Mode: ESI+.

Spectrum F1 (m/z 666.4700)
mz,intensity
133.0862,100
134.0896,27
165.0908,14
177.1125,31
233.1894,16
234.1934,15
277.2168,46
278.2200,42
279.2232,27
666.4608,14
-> Likely formula C34H62O11 ([M+NH4]+, ion C34H66NO11+). What was isolated is the M+2 isotope of that ion. It comes off at 5.7 min.

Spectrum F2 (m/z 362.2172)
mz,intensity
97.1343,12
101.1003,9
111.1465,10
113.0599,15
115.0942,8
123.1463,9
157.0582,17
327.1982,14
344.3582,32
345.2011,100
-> The ion is C17H32NO7+. This scan alone may not settle the call. It comes off at 5.7 min.

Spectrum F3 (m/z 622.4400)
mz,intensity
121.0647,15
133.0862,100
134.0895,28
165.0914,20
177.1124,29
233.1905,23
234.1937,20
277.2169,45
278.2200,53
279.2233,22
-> Small ions: 133.0862 C6H13O3+. Often a marker: 133.0862 (polyethylene glycol unit); isomers are possible. Formula: undetermined. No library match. It comes off at 5.8 min.

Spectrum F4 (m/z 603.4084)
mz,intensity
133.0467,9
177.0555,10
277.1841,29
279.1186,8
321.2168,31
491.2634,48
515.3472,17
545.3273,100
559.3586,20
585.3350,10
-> Best ion formula, uncertain: C32H59O10+. This scan alone may not settle the call. Some main peaks are unassigned, so the spectrum may be mixed. It comes off at 5.9 min.

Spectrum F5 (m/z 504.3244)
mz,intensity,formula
165.0913,7,
277.2162,6,
319.1099,8,C17H20O4P+
375.1725,100,C21H28O4P+
431.2352,70,C25H36O4P+ loss of C4H11N
487.2977,23,C29H44O4P+ loss of NH3
-> Best ion formula, uncertain: C29H47NO4P+. It comes off at 5.9 min.
Structure candidates for C29H43O4P [M+NH4]+, most likely first: CC(C)(C)c1cc2c(c(C(C)(C)C)c1)OP(=O)(O)Oc1c(cc(C(C)(C)C)cc1C(C)(C)C)C2 (0.47) | not listed (0.53)

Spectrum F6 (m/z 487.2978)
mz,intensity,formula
319.1098,19,C17H20O4P+
375.1726,100,C21H28O4P+
431.2355,15,C25H36O4P+ loss of C4H8
-> Tentatively CC(C)(C)c1cc2c(c(C(C)(C)C)c1)OP(=O)(O)Oc1c(cc(C(C)(C)C)cc1C(C)(C)C)C2 (C29H43O4P, [M+H]+). Class: Organic phosphoric acids and derivatives. It comes off at 5.9 min.
Structure candidates for C29H43O4P [M+H]+, most likely first: CC(C)(C)c1cc2c(c(C(C)(C)C)c1)OP(=O)(O)Oc1c(cc(C(C)(C)C)cc1C(C)(C)C)C2 (0.54) | CC(C)(C)c1ccc2c(C(C)(C)C)c1Cc1c(C(C)(C)C)ccc(c1C(C)(C)C)OP(=O)(O)O2 (0.04) | COP1(=O)Oc2c(cc(C(C)(C)C)cc2C(C)(C)C)-c2cc(C(C)(C)C)cc(C(C)(C)C)c2O1 (0.04) | CC(C)(C)c1cc2c(c(C(C)(C)C)c1)Cc1c(cc(C(C)(C)C)cc1C(C)(C)C)OP(=O)(O)O2 (0.04) | not listed (0.34)

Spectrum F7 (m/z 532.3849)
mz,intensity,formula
121.0650,33,C8H9O+
133.0862,100,
147.0808,14,C10H11O+
165.0914,51,C10H13O2+
177.1125,30,
209.1176,27,C12H17O3+
233.1905,48,C16H25O+ from *CCOc1ccc(C(C)(C)CC(C)(C)C)cc1
277.2168,94,C18H29O2+ from *CCOCCOc1ccc(C(C)(C)CC(C)(C)C)cc1
403.2335,38,C20H35O8+ from *c1ccc(OCCOCCOCCOCCOCCOCCOCCO)cc1
515.3586,14,C28H51O8+ loss of NH3
-> Likely CC(C)(C)CC(C)(C)c1ccc(OCCOCCOCCOCCOCCOCCOCCO)cc1 (C28H50O8, [M+NH4]+). Class: Benzene and substituted derivatives. It comes off at 5.9 min.
Structure candidates for C28H50O8 [M+NH4]+, most likely first: CC(C)(C)CC(C)(C)c1ccc(OCCOCCOCCOCCOCCOCCOCCO)cc1 (0.74) | not listed (0.26)

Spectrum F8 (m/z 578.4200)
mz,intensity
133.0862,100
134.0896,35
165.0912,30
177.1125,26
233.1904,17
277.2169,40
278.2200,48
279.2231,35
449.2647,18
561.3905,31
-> Small ions: 133.0862 C6H13O3+. Often a marker: 133.0862 (polyethylene glycol unit); isomers are possible. Formula: undetermined. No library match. It comes off at 5.9 min.

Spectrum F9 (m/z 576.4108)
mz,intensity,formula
121.0649,25,C8H9O+
133.0862,100,C6H13O3+
147.0807,13,C10H11O+
165.0913,42,C10H13O2+
177.1124,28,C8H17O4+
209.1175,18,C12H17O3+
233.1904,45,C16H25O+
277.2167,94,C18H29O2+
321.2430,11,
447.2600,13,C22H39O9+
-> Tentatively Anapoe-X-114, CC(C)(C)CC(C)(C)c1ccc(OCCOCCOCCOCCOCCOCCOCCOCCO)cc1 (C30H54O9, [M+NH4]+). Class: Benzene and substituted derivatives. It comes off at 6.0 min.
Structure candidates for C30H54O9 [M+NH4]+, most likely first: Anapoe-X-114, CC(C)(C)CC(C)(C)c1ccc(OCCOCCOCCOCCOCCOCCOCCOCCO)cc1 (0.61) | not listed (0.39)

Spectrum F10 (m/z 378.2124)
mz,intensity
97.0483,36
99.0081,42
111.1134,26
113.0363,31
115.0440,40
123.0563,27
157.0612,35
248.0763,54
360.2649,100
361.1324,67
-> Small ions: 157.0612 C6H9N2O3+, 99.0081 C4H3O3+. Formula: undetermined. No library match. It comes off at 6.0 min.

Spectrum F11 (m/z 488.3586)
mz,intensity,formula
121.0650,43,C8H9O+
133.0863,100,
147.0809,13,C10H11O+
165.0914,74,C10H13O2+
177.1126,30,
209.1178,34,C12H17O3+
233.1906,42,C16H25O+ from *CCOc1ccc(C(C)(C)CC(C)(C)C)cc1
277.2169,89,
359.2073,90,C18H31O7+ from *c1ccc(OCCOCCOCCOCCOCCOCCO)cc1
471.3326,21,C26H47O7+ loss of NH3
-> Likely CC(C)(C)CC(C)(C)c1ccc(OCCOCCOCCOCCOCCOCCO)cc1 (C26H46O7, [M+NH4]+). Class: Benzene and substituted derivatives. It comes off at 6.0 min.
Structure candidates for C26H46O7 [M+NH4]+, most likely first: CC(C)(C)CC(C)(C)c1ccc(OCCOCCOCCOCCOCCOCCO)cc1 (0.73) | not listed (0.27)

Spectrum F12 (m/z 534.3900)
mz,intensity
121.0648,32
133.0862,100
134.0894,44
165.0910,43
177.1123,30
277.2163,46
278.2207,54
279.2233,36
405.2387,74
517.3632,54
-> Best ion formula, uncertain: C28H54NO8+. What was isolated is the M+2 isotope of that ion. It comes off at 6.0 min.

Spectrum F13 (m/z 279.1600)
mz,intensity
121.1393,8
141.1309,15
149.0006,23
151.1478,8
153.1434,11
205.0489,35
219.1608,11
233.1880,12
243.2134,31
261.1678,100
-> Best ion formula, uncertain: C16H23O4+. This scan alone may not settle the call. Some main peaks are unassigned, so the spectrum may be mixed. It comes off at 6.0 min.

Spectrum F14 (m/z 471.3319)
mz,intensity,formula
121.0649,94,C8H9O+
133.0862,100,
147.0807,26,C10H11O+
149.0965,7,C10H13O+
165.0913,91,C10H13O2+
177.1125,20,
209.1176,27,C12H17O3+
233.1904,74,C16H25O+
277.2167,93,C18H29O2+
359.2071,20,C18H31O7+
-> Tentatively CC(C)(C)CC(C)(C)c1ccc(OCCOCCOCCOCCOCCOCCO)cc1 (C26H46O7, [M+H]+). Class: Benzene and substituted derivatives. It comes off at 6.1 min.
Structure candidates for C26H46O7 [M+H]+, most likely first: CC(C)(C)CC(C)(C)c1ccc(OCCOCCOCCOCCOCCOCCO)cc1 (0.67) | not listed (0.33)

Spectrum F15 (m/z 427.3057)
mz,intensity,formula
121.0649,100,C8H9O+
133.0862,86,
147.0808,19,C10H11O+
165.0913,98,C10H13O2+
177.1125,13,
209.1176,34,C12H17O3+
233.1904,45,C16H25O+
271.1547,8,C14H23O5+
277.2167,54,C18H29O2+
315.1807,52,C16H27O6+
-> Tentatively CC(C)(C)CC(C)(C)c1ccc(OCCOCCOCCOCCOCCO)cc1 (C24H42O6, [M+H]+). Class: Benzene and substituted derivatives. It comes off at 6.2 min.
Structure candidates for C24H42O6 [M+H]+, most likely first: CC(C)(C)CC(C)(C)c1ccc(OCCOCCOCCOCCOCCO)cc1 (0.69) | CCCCCC(C)(C)c1ccc(OCCOCCOCCOCCOCCO)cc1 (0.04) | not listed (0.27)

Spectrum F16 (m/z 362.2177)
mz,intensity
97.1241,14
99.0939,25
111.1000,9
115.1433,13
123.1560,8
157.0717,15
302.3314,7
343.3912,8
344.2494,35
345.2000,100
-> The ion is C17H32NO7+. This scan alone may not settle the call. It comes off at 6.2 min.

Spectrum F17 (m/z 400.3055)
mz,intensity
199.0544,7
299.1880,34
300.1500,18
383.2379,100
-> Best ion formula, uncertain: C22H42NO5+. This scan alone may not settle the call. Some main peaks are unassigned, so the spectrum may be mixed. It comes off at 6.3 min.

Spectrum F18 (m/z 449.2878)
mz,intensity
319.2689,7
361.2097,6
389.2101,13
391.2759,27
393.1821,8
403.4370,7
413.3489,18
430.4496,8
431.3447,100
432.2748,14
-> The ion is C24H42NaO6+. Another ion of the same compound would help confirm this. It comes off at 6.3 min.

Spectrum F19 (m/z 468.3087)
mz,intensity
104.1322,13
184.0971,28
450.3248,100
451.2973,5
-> Best ion formula, uncertain: C22H47NO7P+. Some main peaks are unassigned, so the spectrum may be mixed. It comes off at 6.3 min.

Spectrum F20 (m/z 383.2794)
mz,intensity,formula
121.0649,100,C8H9O+
133.0862,47,
147.0807,13,C10H11O+
165.0913,90,C10H13O2+
177.1122,7,
183.1018,10,C10H15O3+
209.1177,23,C12H17O3+
233.1902,19,C16H25O+ from *CCOc1ccc(C(C)(C)CC(C)(C)C)cc1
271.1544,89,C14H23O5+ from *c1ccc(OCCOCCOCCOCCO)cc1
277.2167,18,C18H29O2+ from *CCOCCOc1ccc(C(C)(C)CC(C)(C)C)cc1
-> Likely Triton X-45(n=4), CC(C)(C)CC(C)(C)c1ccc(OCCOCCOCCOCCO)cc1 (C22H38O5, [M+H]+). Class: Benzene and substituted derivatives. It comes off at 6.3 min.
Structure candidates for C22H38O5 [M+H]+, most likely first: Triton X-45(n=4), CC(C)(C)CC(C)(C)c1ccc(OCCOCCOCCOCCO)cc1 (0.75) | not listed (0.25)

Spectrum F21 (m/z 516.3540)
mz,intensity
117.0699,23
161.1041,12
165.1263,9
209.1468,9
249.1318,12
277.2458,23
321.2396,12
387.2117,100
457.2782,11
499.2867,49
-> The ion is C27H50NO8+. This scan alone may not settle the call. Some main peaks are unassigned, so the spectrum may be mixed. It comes off at 6.4 min.

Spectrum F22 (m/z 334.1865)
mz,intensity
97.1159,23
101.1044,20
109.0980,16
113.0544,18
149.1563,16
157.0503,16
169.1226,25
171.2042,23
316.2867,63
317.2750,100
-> The ion is C15H28NO7+. This scan alone may not settle the call. It comes off at 6.4 min.

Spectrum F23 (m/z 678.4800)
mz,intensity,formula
121.0651,11,C8H9O+
131.0706,9,C6H11O3+
133.0863,100,C6H13O3+
147.0809,10,C10H11O+
165.0915,19,C10H13O2+
177.1126,28,C8H17O4+
209.1178,9,C12H17O3+
247.2063,41,C17H27O+
291.2326,79,C19H31O2+
335.2590,9,C21H35O3+
-> Tentatively CCCCCCCCCc1ccc(OCCOCCOCCOCCOCCOCCOCCOCCOCCOCCO)cc1 or a related isomer (C35H64O11, [M+NH4]+). Class: Phenol ethers. It comes off at 6.5 min.
Structure candidates for C35H64O11 [M+NH4]+, most likely first: CCCCCCCCCc1ccc(OCCOCCOCCOCCOCCOCCOCCOCCOCCOCCO)cc1 (0.34) | CC(C)CC(C)CC(C)c1ccc(OCCOCCOCCOCCOCCOCCOCCOCCOCCOCCO)cc1 (0.06) | CCC(C)CCC(CC)c1ccc(OCCOCCOCCOCCOCCOCCOCCOCCOCCOCCO)cc1 (0.06) | CCCCCCC(C)(C)c1ccc(OCCOCCOCCOCCOCCOCCOCCOCCOCCOCCO)cc1 (0.04) | CC(C)CCCCCCc1ccc(OCCOCCOCCOCCOCCOCCOCCOCCOCCOCCO)cc1 (0.03) | not listed (0.47)

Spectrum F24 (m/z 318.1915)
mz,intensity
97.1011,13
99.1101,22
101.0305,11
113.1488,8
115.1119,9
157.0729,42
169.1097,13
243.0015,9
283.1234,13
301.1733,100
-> The ion is C15H28NO6+. This scan alone may not settle the call. It comes off at 6.5 min.

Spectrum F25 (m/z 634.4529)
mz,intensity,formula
121.0649,23,C8H9O+
133.0862,100,C6H13O3+
147.0808,14,C10H11O+
149.0963,7,C10H13O+
165.0913,29,C10H13O2+
177.1124,24,C8H17O4+
209.1177,12,C12H17O3+
247.2061,56,C17H27O+
273.2217,7,C19H29O+
291.2324,86,C19H31O2+
-> Tentatively Nonoxynol-9, CCCCCCCCCc1ccc(OCCOCCOCCOCCOCCOCCOCCOCCOCCO)cc1 (C33H60O10, [M+NH4]+). Class: Phenol ethers. It comes off at 6.5 min.
Structure candidates for C33H60O10 [M+NH4]+, most likely first: Nonoxynol-9, CCCCCCCCCc1ccc(OCCOCCOCCOCCOCCOCCOCCOCCOCCO)cc1 (0.52) | CCC(C)CCC(CC)c1ccc(OCCOCCOCCOCCOCCOCCOCCOCCOCCO)cc1 (0.07) | CCC(C)CC(C)(CC)c1ccc(OCCOCCOCCOCCOCCOCCOCCOCCOCCO)cc1 (0.06) | CCCCCCC(C)(C)c1ccc(OCCOCCOCCOCCOCCOCCOCCOCCOCCO)cc1 (0.05) | not listed (0.30)

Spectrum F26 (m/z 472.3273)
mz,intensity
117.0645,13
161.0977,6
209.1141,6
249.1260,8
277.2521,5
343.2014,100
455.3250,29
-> The ion is C25H46NO7+. This scan alone may not settle the call. It comes off at 6.6 min.

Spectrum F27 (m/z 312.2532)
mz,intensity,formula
95.0489,5,C6H7O+
121.0648,29,C8H9O+
165.0909,14,C10H13O2+
183.1017,100,C10H15O3+ from *c1ccc(OCCOCCO)cc1
294.2517,5,
-> Likely NP-40, CC(C)(C)CC(C)(C)c1ccc(OCCOCCO)cc1 (C18H30O3, [M+NH4]+). It comes off at 6.6 min.
Structure candidates for C18H30O3 [M+NH4]+, most likely first: NP-40, CC(C)(C)CC(C)(C)c1ccc(OCCOCCO)cc1 (0.75) | not listed (0.25)

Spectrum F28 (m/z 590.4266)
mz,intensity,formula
104.1070,39,
121.0649,20,C8H9O+
133.0862,76,
147.0808,11,C10H11O+
165.0913,26,C10H13O2+
177.1125,18,
209.1176,10,C12H17O3+
247.2062,38,C17H27O+
291.2324,65,C19H31O2+
531.2491,100,
-> The ion is C31H60NO9+. Class: Phenol ethers. It comes off at 6.6 min.

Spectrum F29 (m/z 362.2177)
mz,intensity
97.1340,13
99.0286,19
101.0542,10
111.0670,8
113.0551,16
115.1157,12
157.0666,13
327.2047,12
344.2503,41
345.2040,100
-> The ion is C17H32NO7+. This scan alone may not settle the call. It comes off at 6.6 min.

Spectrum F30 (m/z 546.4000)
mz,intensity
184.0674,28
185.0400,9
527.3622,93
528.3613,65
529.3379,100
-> The ion is C29H56NO8+. This scan alone may not settle the call. Some main peaks are unassigned, so the spectrum may be mixed. It comes off at 6.7 min.

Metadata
Acquired on: LTQ Velos ETD
Method: LC-MS/MS lipidomics positive mode
Run type: pooled QC
Project: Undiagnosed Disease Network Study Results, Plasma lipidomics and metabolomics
